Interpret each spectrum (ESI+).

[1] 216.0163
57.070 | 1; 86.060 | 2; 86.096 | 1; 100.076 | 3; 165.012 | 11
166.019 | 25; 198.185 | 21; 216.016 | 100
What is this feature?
Unassigned. It comes off at 218 s.

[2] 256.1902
56.965 | 5; 62.060 | 86 = C2H8NO+; 67.055 | 11 = C5H7+; 69.070 | 7 = C5H9+; 79.054 | 5 = C6H7+
81.070 | 17 = C6H9+; 83.086 | 5 = C6H11+; 84.960 | 5; 89.060 | 21; 93.070 | 13 = C7H9+
95.085 | 9 = C7H11+; 107.085 | 7 = C8H11+; 121.101 | 6; 133.086 | 12; 133.101 | 5
149.133 | 6 = C11H17+; 232.928 | 10; 238.180 | 100 = C14H24NO2+ (H2O lost); 239.148 | 7; 239.164 | 9 = C14H23O3+ (NH3 lost)
239.185 | 5; 256.191 | 6 = C14H26NO3+ (precursor)
Identity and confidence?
A weak lead: NAE 12:2;O, C14H25NO3, [M+H]+. (p = 0.52). It comes off at 234 s.

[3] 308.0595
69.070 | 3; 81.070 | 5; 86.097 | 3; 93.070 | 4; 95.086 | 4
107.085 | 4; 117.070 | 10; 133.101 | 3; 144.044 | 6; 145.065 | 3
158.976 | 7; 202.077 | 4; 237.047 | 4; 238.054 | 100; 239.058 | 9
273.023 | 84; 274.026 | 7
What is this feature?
Tentative formulas, best first: C15H16ClNO2P+ (score 0.08, explains 87%). Precursor loses H2O + NH3 to 273.023. Low-mass fragments fit 117.070 C9H9+, 81.070 C6H9+. It comes off at 244 s.

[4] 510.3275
67.055 | 26 = C5H7+; 71.086 | 25 = C5H11+; 81.070 | 39 = C6H9+; 85.028 | 24 = C4H5O2+; 89.060 | 26 = C4H9O2+
93.070 | 25 = C7H9+; 95.085 | 25 = C7H11+; 97.101 | 30 = C7H13+; 99.080 | 33 = C6H11O+; 107.085 | 20 = C8H11+
125.096 | 39 = C8H13O+; 127.039 | 33 = C6H7O3+; 151.112 | 31 = C10H15O+; 161.133 | 25 = C12H17+; 173.117 | 28 = C9H17O3+
179.143 | 21 = C12H19O+; 189.112 | 44 = C9H17O4+; 195.138 | 35 = C12H19O2+; 213.148 | 21 = C12H21O3+; 277.216 | 100 = C18H29O2+
285.171 | 23; 295.226 | 26
Which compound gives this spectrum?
Likely formula C24H44O10 ([M+NH4]+, ion C24H48NO10+). (p = 0.88). It comes off at 244 s.

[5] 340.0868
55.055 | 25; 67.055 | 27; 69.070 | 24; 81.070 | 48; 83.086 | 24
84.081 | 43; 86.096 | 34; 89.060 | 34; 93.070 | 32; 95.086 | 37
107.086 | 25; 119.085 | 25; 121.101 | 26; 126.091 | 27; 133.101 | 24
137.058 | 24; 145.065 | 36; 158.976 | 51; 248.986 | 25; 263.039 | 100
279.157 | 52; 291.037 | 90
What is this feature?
Low-mass fragments fit 126.091 C7H12NO+, 119.085 C9H11+, 107.086 C8H11+, 95.086 C7H11+, 93.070 C7H9+, 89.060 C4H9O2+, 86.096 C5H12N+, 84.081 C5H10N+, 83.086 C6H11+, 81.070 C6H9+, 69.070 C5H9+, 67.055 C5H7+, 55.055 C4H7+. It comes off at 245 s.

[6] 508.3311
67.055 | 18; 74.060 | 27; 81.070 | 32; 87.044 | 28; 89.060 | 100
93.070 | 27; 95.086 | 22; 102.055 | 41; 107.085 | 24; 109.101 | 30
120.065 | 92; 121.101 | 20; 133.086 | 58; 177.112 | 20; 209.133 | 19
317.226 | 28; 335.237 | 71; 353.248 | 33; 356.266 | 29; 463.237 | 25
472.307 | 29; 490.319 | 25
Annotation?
Low-mass fragments fit 120.065 C4H10NO3+, 109.101 C8H13+, 107.085 C8H11+, 102.055 C4H8NO2+, 95.086 C7H11+, 93.070 C7H9+, 89.060 C4H9O2+, 87.044 C4H7O2+, 81.070 C6H9+, 74.060 C3H8NO+, 67.055 C5H7+. It comes off at 249 s.

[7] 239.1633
59.050 | 7 = C3H7O+; 67.055 | 9 = C5H7+; 69.070 | 5 = C5H9+; 81.070 | 7 = C6H9+; 89.060 | 72
91.054 | 5 = C7H7+; 93.070 | 5 = C7H9+; 95.086 | 14 = C7H11+; 105.033 | 100 = C7H5O+; 105.070 | 5 = C8H9+
107.085 | 5 = C8H11+; 109.101 | 6 = C8H13+; 119.085 | 6 = C9H11+; 123.080 | 4 = C8H11O+; 133.086 | 27
133.101 | 4; 161.132 | 5 = C12H17+ (C2H6O3 lost); 163.075 | 73; 164.079 | 5; 175.148 | 4 = C13H19+ (CH2O2 + H2O lost)
203.143 | 5 = C14H19O+ (2 H2O lost); 221.154 | 6 = C14H21O2+ (H2O lost)
Annotation?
Likely formula C14H22O3 ([M+H]+, ion C14H23O3+). (p = 0.83). It comes off at 249 s.

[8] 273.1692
67.054 | 20 = C5H7+; 81.070 | 30 = C6H9+; 93.070 | 18 = C7H9+; 95.085 | 24 = C7H11+; 107.085 | 10 = C8H11+
121.065 | 10 = C8H9O+; 131.085 | 8 = C10H11+; 133.101 | 11; 135.117 | 22 = C10H15+; 149.132 | 52 = C11H17+
159.117 | 41 = C12H15+; 173.132 | 19 = C13H17+; 177.127 | 39 = C12H17O+ (C2H8O4 lost); 183.116 | 9 = C14H15+ (H10O5 lost); 195.138 | 100 = C12H19O2+ (C2H6O3 lost)
201.127 | 23 = C14H17O+ (H8O4 lost); 213.148 | 40 = C12H21O3+ (C2H4O2 lost); 219.138 | 68 = C14H19O2+ (3 H2O lost); 223.117 | 15; 237.148 | 37 = C14H21O3+ (2 H2O lost)
238.054 | 60; 255.159 | 29 = C14H23O4+ (H2O lost)
What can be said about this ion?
Likely formula C14H24O5 ([M+H]+, ion C14H25O5+). (p = 0.87). It comes off at 250 s.
Chance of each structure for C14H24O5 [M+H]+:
8-[5-(carboxymethyl)oxolan-2-yl]octanoic acid, O=C(O)CCCCCCCC1CCC(CC(=O)O)O1 (0.34)
not listed (0.66)

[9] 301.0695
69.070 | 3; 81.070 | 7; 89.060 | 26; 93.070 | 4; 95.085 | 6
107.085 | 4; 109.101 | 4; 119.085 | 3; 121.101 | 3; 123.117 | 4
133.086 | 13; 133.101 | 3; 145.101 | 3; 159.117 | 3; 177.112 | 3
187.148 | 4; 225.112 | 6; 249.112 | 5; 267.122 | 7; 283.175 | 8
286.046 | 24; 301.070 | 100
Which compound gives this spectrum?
Tentative formulas, best first: C16H13O6+ (score 0.51, explains 68%). Top candidate: [M+H]+ of C16H12O6. Low-mass fragments fit 145.101 C11H13+, 119.085 C9H11+, 107.085 C8H11+, 95.085 C7H11+, 93.070 C7H9+, 89.060 C4H9O2+, 81.070 C6H9+, 69.070 C5H9+. It comes off at 260 s.

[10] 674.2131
73.029 | 4 = C3H5O2+; 85.028 | 9 = C4H5O2+; 87.044 | 6 = C4H7O2+; 89.060 | 20 = C4H9O2+; 91.054 | 11 = C7H7+
96.044 | 14 = C5H6NO+; 97.028 | 27 = C5H5O2+; 115.039 | 5 = C5H7O3+; 126.055 | 10 = C6H8NO2+; 127.039 | 10 = C6H7O3+
129.070 | 20 = C10H9+; 133.086 | 10; 143.070 | 8 = C7H11O3+; 144.065 | 43 = C6H10NO3+; 145.050 | 4
158.976 | 78 = CH3O9+; 162.076 | 100 = C6H12NO4+; 177.112 | 4; 199.133 | 10 = C11H19O3+; 275.038 | 51 = C10H11O9+
382.169 | 4 = C15H28NO10+; 436.108 | 9 = C16H22NO13+
Identity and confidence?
Tentative composition C25H40NO20+. (p = 0.76). It comes off at 265 s.

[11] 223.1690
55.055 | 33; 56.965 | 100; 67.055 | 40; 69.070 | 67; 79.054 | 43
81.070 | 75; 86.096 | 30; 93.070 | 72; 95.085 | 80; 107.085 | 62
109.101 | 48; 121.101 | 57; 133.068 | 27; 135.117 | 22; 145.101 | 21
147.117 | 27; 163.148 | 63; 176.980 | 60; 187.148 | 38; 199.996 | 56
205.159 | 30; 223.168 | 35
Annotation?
Precursor loses H2O to 205.159, 2 H2O to 187.148, C2H4O2 to 163.148. Low-mass fragments fit 163.148 C12H19+, 147.117 C11H15+, 135.117 C10H15+, 109.101 C8H13+, 107.085 C8H11+, 95.085 C7H11+, 93.070 C7H9+, 86.096 C5H12N+, 81.070 C6H9+, 79.054 C6H7+, 69.070 C5H9+, 67.055 C5H7+, 55.055 C4H7+. It comes off at 267 s.

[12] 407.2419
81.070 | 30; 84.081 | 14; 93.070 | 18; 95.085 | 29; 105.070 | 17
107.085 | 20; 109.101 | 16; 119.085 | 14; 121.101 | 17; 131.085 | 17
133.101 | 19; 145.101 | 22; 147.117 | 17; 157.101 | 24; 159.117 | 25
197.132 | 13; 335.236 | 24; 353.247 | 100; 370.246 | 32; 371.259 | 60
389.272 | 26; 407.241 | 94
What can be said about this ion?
Low-mass fragments fit 159.117 C12H15+, 157.101 C12H13+, 147.117 C11H15+, 145.101 C11H13+, 131.085 C10H11+, 119.085 C9H11+, 109.101 C8H13+, 107.085 C8H11+, 105.070 C8H9+, 95.085 C7H11+, 93.070 C7H9+, 84.081 C5H10N+, 81.070 C6H9+. It comes off at 267 s.

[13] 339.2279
84.081 | 41 = C5H10N+; 136.076 | 3; 138.091 | 4; 138.128 | 8 = C9H16N+; 150.091 | 10 = C9H12NO+
163.086 | 6 = C9H11N2O+; 164.094 | 4; 165.102 | 5 = C9H13N2O+; 246.185 | 4; 248.200 | 10 = C16H26NO+ (C2H5NO3 lost)
258.185 | 12 = C17H24NO+ (CH7NO3 lost); 275.211 | 49 = C17H27N2O+ (CH2O2 + H2O lost); 276.215 | 4; 293.222 | 100 = C17H29N2O2+ (CH2O2 lost); 294.225 | 8
339.227 | 32 = C18H31N2O4+ (precursor)
Which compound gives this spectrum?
Likely formula C18H30N2O4 ([M+H]+, ion C18H31N2O4+). (p = 0.75). It comes off at 270 s.

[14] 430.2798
81.070 | 51 = C6H9+; 93.070 | 33 = C7H9+; 95.085 | 52 = C7H11+; 107.085 | 38 = C8H11+; 109.101 | 30 = C8H13+
119.086 | 28 = C9H11+; 121.101 | 32; 123.055 | 35; 133.101 | 38; 141.066 | 100
142.026 | 58 = C6H6O4+•; 145.101 | 38 = C11H13+; 147.117 | 28 = C11H15+; 159.117 | 27 = C12H15+; 203.106 | 26 = C13H15O2+
217.122 | 29 = C14H17O2+; 229.158 | 29 = C16H21O+; 247.169 | 43; 323.200 | 32; 341.211 | 49 = C22H29O3+ (H11NO4 lost)
359.222 | 55 = C22H31O4+ (H9NO3 lost); 377.232 | 27 = C22H33O5+ (2 H2O + NH3 lost)
Annotation?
Likely formula C22H36O7 ([M+NH4]+, ion C22H40NO7+). (p = 0.90). It comes off at 281 s.

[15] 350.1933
57.034 | 5 = C3H5O+; 81.070 | 3; 140.068 | 100 = C5H11NNaO2+; 350.194 | 89 = C17H29NNaO5+ (precursor)
Identity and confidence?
Tentative composition C17H29NNaO5+. This ion alone may not settle the call. (p = 0.75). It comes off at 281 s.

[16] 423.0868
69.070 | 8 = C5H9+; 81.070 | 20 = C6H9+; 88.039 | 47 = C3H6NO2+; 91.054 | 14 = C7H7+; 93.070 | 12 = C7H9+
95.085 | 12 = C7H11+; 106.050 | 9 = C3H8NO3+; 107.085 | 11 = C8H11+; 109.101 | 8 = C8H13+; 113.060 | 41 = C6H9O2+
119.085 | 9 = C9H11+; 121.101 | 10; 129.070 | 24 = C10H9+; 130.065 | 13 = C9H8N+; 133.101 | 8
145.101 | 9 = C11H13+; 149.056 | 35 = C4H9N2O4+; 158.976 | 100 = C7H5Cl2+; 275.039 | 63 = C16H13Cl2+; 369.242 | 7
371.258 | 9; 387.254 | 10
Identity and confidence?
Likely formula C20H20Cl2N2O4 ([M+H]+, ion C20H21Cl2N2O4+). (p = 0.80). It comes off at 292 s.

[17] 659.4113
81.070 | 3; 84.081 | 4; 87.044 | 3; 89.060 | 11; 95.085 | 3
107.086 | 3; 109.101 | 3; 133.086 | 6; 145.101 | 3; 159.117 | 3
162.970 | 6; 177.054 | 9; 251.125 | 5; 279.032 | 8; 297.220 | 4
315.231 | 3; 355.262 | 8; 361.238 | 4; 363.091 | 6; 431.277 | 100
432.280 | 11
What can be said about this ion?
Low-mass fragments fit 89.060 C4H9O2+. It comes off at 296 s.

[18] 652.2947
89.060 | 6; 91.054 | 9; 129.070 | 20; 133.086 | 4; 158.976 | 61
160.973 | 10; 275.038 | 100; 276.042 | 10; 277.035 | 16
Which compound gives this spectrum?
Low-mass fragments fit 129.070 C10H9+, 91.054 C7H7+, 89.060 C4H9O2+. It comes off at 298 s.

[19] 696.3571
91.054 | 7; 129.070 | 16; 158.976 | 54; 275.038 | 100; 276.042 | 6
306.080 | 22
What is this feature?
Low-mass fragments fit 129.070 C10H9+, 91.054 C7H7+. It comes off at 313 s.

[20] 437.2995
55.055 | 6 = C4H7+; 67.055 | 6 = C5H7+; 81.070 | 10 = C6H9+; 83.086 | 7 = C6H11+; 84.081 | 10 = C5H10N+
95.085 | 7 = C7H11+; 97.101 | 20 = C7H13+; 107.085 | 8 = C8H11+; 125.096 | 17 = C8H13O+; 138.128 | 8 = C9H16N+
144.081 | 7 = C10H10N+; 180.102 | 15 = C10H14NO2+; 204.175 | 100 = C14H22N+; 205.178 | 6; 267.206 | 82 = C15H27N2O2+
276.195 | 32 = C17H26NO2+; 321.217 | 8 = C18H29N2O3+; 339.229 | 19 = C18H31N2O4+ (C6H10O lost); 373.136 | 9; 391.146 | 15
419.288 | 8 = C24H39N2O4+ (H2O lost); 437.300 | 44 = C24H41N2O5+ (precursor)
Which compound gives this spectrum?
Tentative composition C24H41N2O5+. (p = 0.64). It comes off at 318 s.

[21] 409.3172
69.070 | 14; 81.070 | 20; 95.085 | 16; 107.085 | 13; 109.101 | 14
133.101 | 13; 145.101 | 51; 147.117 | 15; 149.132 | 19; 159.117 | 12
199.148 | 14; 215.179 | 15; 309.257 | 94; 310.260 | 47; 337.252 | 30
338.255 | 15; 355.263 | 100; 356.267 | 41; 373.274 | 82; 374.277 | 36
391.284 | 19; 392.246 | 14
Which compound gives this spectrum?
Low-mass fragments fit 159.117 C12H15+, 149.132 C11H17+, 147.117 C11H15+, 145.101 C11H13+, 109.101 C8H13+, 107.085 C8H11+, 95.085 C7H11+, 81.070 C6H9+, 69.070 C5H9+. It comes off at 321 s.

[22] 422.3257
67.055 | 56 = C5H7+; 69.070 | 41 = C5H9+; 79.054 | 41 = C6H7+; 81.070 | 100 = C6H9+; 93.070 | 60 = C7H9+
95.085 | 84 = C7H11+; 105.070 | 45 = C8H9+; 107.085 | 64 = C8H11+; 109.101 | 55 = C8H13+; 121.101 | 55
127.050 | 43; 131.085 | 40 = C10H11+; 133.101 | 51; 145.101 | 56 = C11H13+; 147.117 | 42 = C11H15+
151.112 | 47 = C10H15O+; 161.132 | 58 = C12H17+; 303.156 | 56; 309.256 | 78 = C23H33+; 355.262 | 77 = C24H35O2+ (CH9NO2 lost)
363.178 | 95; 373.273 | 71 = C24H37O3+ (CH7NO lost)
Annotation?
Tentative composition C25H44NO4+. (p = 0.78). It comes off at 324 s.

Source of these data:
Sample origin: Homo sapiens
Acquired on: Q Exactive
Study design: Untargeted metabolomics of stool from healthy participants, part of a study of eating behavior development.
Material: stool
Method: C18 RP-UHPLC, Q Exactive, positive mode
Extract: ethanol-water (9:1)
Clinical group: healthy
Project: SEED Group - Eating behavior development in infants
